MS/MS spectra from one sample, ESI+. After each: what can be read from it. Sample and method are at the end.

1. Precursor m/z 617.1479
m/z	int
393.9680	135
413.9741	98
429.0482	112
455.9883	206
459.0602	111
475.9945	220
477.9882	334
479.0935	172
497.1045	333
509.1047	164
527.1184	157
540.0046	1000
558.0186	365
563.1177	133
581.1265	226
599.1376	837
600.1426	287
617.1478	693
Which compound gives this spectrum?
Losses from the precursor: H2O to 599.1376, 2 H2O to 581.1265, 3 H2O to 563.1177. Peaks explained: 599.1376 C27H28NaO14+, 527.1184 C26H23O12+. Ion formula C27H30NaO15+; adduct and structure open. Retention 3.3 min.

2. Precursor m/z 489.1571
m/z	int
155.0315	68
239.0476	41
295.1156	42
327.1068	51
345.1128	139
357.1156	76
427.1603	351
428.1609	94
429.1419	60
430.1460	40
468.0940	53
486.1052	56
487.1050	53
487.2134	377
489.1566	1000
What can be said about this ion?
Losses from the precursor: C5H8O4 to 357.1156, C6H10O5 to 327.1068. Ion formula probably C19H30NaO13+. Another ion of the same compound would help confirm this. Retention 3.9 min.

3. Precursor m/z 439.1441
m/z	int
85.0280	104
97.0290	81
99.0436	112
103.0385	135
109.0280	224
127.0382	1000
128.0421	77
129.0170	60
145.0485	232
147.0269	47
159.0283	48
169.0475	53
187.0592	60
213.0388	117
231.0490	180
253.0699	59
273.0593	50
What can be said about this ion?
Fragment formulas: 231.0490 C9H11O7+, 145.0485 C6H9O4+, 127.0382 C6H7O3+, 109.0280 C6H5O2+. Likely formula C17H26O13 ([M+H]+, ion C17H27O13+). Retention 2.6 min.

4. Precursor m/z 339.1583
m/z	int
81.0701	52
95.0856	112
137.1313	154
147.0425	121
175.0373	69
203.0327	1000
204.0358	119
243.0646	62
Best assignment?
Main product ions: 203.0327 C11H7O4+, 147.0425 C9H7O2+, 137.1313 C10H17+. [M+H]+ of C21H22O4; probably 8-geranyloxypsoralen, CC(C)=CCCC(C)=CCOc1c2occc2cc2ccc(=O)oc12 or a near isomer. Likely class: Coumarins and derivatives. Retention 7.6 min.
Possible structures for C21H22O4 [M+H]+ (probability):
8-geranyloxypsoralen, CC(C)=CCCC(C)=CCOc1c2occc2cc2ccc(=O)oc12 (0.26)
CC1=C(COc2c3occc3cc3ccc(=O)oc23)CC(C)(C)CC1 (0.08)
something else (0.66)

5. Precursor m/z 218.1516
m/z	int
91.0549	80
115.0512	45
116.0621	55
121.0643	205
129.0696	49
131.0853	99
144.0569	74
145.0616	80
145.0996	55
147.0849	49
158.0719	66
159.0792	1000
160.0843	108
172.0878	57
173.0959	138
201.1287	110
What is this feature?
Assigned ions: 159.0792 C11H11O+, 121.0643 C8H9O+. Ion formula probably C14H20NO+. Retention 4.8 min.

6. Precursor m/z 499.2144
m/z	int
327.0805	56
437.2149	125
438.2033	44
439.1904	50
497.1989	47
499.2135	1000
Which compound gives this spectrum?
Losses from the precursor: C2H4O2 to 439.1904. Likely formula C22H36O11 ([M+Na]+, ion C22H36NaO11+). A better scan would help confirm this. Retention 4.4 min.
Possible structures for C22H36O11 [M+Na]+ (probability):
CC(O)(CC(=O)O)CC(=O)OCC1OC(OC2CC3C(O)CC2(C)C3(C)C)C(O)C(O)C1O (0.17)
something else (0.83)

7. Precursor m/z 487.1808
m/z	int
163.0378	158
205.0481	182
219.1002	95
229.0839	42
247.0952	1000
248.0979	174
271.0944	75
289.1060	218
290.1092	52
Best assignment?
Assigned ions: 289.1060 C16H17O5+, 247.0952 C14H15O4+, 205.0481 C11H9O4+. Likely formula C22H30O12 ([M+H]+, ion C22H31O12+). Retention 3.5 min.
Possible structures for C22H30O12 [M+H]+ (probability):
CC(C)(O)CC(O)Oc1c(CCC(=O)O)c(OC2OC(CO)C(O)C(O)C2O)cc2occc12 (0.12)
CC(C)(O)C(O)COc1c(OC2OC(CO)C(O)C(O)C2O)c(CCC(=O)O)cc2ccoc12 (in silico) (0.06)
something else (0.82)

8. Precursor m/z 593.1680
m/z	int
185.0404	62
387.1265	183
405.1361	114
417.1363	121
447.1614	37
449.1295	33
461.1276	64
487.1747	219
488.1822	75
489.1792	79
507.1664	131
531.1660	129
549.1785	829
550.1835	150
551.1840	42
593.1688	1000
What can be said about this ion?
Losses from the precursor: CO2 to 549.1785, C3H2O3 to 507.1664, C6H8O6 to 417.1363. Retention 3.1 min.

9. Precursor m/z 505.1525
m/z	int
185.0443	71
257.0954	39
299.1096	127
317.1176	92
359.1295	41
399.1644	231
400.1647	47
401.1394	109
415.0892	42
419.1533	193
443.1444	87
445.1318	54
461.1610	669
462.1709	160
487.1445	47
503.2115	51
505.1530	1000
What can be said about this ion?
Losses from the precursor: CO2 to 461.1610, C3H2O3 to 419.1533. Retention 3.2 min.

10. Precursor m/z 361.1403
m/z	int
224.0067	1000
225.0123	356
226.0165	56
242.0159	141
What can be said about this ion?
[M+Na]+ of C21H22O4; a weak lead is 8-geranyloxypsoralen, CC(C)=CCCC(C)=CCOc1c2occc2cc2ccc(=O)oc12 or something close to it. Retention 7.6 min.
Possible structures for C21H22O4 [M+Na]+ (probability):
8-geranyloxypsoralen, CC(C)=CCCC(C)=CCOc1c2occc2cc2ccc(=O)oc12 (0.23)
Archangelin, CC1=C(COc2c3ccoc3cc3oc(=O)ccc23)CCC(C)(C)C1 (0.06)
Bergamottin, CC(C)=CCCC(C)=CCOc1c2ccoc2cc2oc(=O)ccc12 (0.06)
CC1=C(COc2c3occc3cc3ccc(=O)oc23)CC(C)(C)CC1 (0.03)
something else (0.62)

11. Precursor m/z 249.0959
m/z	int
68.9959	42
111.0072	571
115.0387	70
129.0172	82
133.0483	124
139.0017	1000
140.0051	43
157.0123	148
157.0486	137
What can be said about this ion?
Main product ions: 157.0486 C7H9O4+, 133.0483 C5H9O4+, 129.0172 C5H5O4+, 111.0072 C5H3O3+. Likely formula C10H16O7 ([M+H]+, ion C10H17O7+). Much of the strong signal is not assigned to this ion. Retention 3.4 min.

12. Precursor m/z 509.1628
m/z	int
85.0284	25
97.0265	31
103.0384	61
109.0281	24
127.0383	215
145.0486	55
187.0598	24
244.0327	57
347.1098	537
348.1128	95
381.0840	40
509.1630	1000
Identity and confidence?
Losses from the precursor: C6H10O5 to 347.1098. Likely formula C22H30O12 ([M+Na]+, ion C22H30NaO12+). Another ion of the same compound would help confirm this. Retention 3.5 min.

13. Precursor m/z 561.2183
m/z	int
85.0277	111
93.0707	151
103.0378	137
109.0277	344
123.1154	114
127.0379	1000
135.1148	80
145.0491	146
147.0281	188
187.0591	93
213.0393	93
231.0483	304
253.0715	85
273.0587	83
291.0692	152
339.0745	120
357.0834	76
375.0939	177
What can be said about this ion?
Assigned ions: 231.0483 C9H11O7+, 127.0379 C6H7O3+, 109.0277 C6H5O2+. Likely formula C25H36O14 ([M+H]+, ion C25H37O14+). Retention 3.6 min.

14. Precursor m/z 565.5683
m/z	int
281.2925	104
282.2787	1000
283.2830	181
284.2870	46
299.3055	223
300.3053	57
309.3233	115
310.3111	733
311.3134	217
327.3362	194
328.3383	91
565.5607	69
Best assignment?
Assigned ions: 327.3362 C20H43N2O+, 309.3233 C20H41N2+, 299.3055 C18H39N2O+, 282.2787 C18H36NO+. [M+H]+ of C36H72N2O2; a weak lead is N-[2-(hexadecanoylamino)ethyl]octadecanamide, CCCCCCCCCCCCCCCCCC(=O)NCCNC(=O)CCCCCCCCCCCCCCC or something close to it. Retention 8.9 min.
Possible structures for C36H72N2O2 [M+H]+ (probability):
N-[2-(hexadecanoylamino)ethyl]octadecanamide, CCCCCCCCCCCCCCCCCC(=O)NCCNC(=O)CCCCCCCCCCCCCCC (0.43)
something else (0.57)

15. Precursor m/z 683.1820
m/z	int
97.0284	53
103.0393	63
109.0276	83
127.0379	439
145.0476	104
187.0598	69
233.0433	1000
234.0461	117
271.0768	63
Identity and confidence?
Fragment formulas: 233.0433 C12H9O5+, 187.0598 C8H11O5+, 145.0476 C6H9O4+, 127.0379 C6H7O3+, 109.0276 C6H5O2+, 103.0393 C4H7O3+. Likely formula C30H34O18 ([M+H]+, ion C30H35O18+). Retention 4.4 min.

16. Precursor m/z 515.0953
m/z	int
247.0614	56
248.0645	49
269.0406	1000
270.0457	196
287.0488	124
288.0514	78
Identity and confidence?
Tentatively Isopimpinellin, COc1c2ccoc2c(OC)c2oc(=O)ccc12 (C13H10O5, [2M+Na]+). Another ion of the same compound would help confirm this. Retention 5.2 min.

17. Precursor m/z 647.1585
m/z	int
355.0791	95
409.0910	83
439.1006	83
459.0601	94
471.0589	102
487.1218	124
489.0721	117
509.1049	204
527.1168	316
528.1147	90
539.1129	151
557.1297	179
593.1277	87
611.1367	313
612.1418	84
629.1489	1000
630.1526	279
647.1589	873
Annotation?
Losses from the precursor: H2O to 629.1489, 2 H2O to 611.1367. Likely formula C28H32O16 ([M+Na]+, ion C28H32NaO16+). Retention 3.5 min.

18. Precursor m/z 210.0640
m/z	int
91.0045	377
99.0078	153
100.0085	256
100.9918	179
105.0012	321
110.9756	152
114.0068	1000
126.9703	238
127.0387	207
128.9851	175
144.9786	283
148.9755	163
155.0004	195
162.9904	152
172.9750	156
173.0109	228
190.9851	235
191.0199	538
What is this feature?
Likely metal adduct ion. Retention 3.4 min.

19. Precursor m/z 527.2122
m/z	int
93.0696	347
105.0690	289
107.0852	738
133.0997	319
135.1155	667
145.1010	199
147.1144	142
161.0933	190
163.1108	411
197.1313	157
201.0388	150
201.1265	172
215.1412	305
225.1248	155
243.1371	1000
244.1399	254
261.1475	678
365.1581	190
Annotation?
Losses from the precursor: C6H10O5 to 365.1581. Assigned ions: 261.1475 C16H21O3+, 243.1371 C16H19O2+, 163.1108 C11H15O+, 135.1155 C10H15+, 107.0852 C8H11+, 93.0696 C7H9+. Ion formula probably C25H35O12+. Retention 4.6 min.

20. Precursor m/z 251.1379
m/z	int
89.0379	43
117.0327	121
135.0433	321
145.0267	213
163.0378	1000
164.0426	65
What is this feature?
Peaks explained: 163.0378 C9H7O3+, 135.0433 C8H7O2+, 117.0327 C8H5O+, 89.0379 C7H5+. Likely Caffeoyl putrescin, NCCCCNC(=O)C=Cc1ccc(O)c(O)c1 (C13H18N2O3, [M+H]+). Retention 0.7 min.
Possible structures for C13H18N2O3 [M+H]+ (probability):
Caffeoyl putrescin, NCCCCNC(=O)C=Cc1ccc(O)c(O)c1 (0.88)
something else (0.12)

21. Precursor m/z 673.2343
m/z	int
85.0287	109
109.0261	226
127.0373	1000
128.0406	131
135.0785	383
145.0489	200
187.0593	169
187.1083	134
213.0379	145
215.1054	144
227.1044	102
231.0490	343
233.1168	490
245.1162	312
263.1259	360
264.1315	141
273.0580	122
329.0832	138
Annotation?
Main product ions: 263.1259 C15H19O4+, 233.1168 C14H17O3+, 135.0785 C9H11O+, 127.0373 C6H7O3+. Likely formula C30H40O17 ([M+H]+, ion C30H41O17+). Retention 4.2 min.

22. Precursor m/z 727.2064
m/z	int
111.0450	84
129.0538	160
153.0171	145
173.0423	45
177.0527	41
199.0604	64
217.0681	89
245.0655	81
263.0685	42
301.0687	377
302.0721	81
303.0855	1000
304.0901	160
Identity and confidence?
Assigned ions: 303.0855 C16H15O6+, 301.0687 C16H13O6+, 153.0171 C7H5O4+, 129.0538 C6H9O3+. Ion formula probably C32H39O19+. Retention 4.2 min.

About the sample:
Source given for the study: food metagenome
Acquired on: maXis
Study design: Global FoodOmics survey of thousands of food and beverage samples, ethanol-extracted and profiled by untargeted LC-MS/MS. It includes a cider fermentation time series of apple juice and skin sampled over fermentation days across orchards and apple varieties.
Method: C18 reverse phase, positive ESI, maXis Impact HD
Extract: ethanol-water
Material: food
Dataset: GFOP - Food - Plate1-26;28
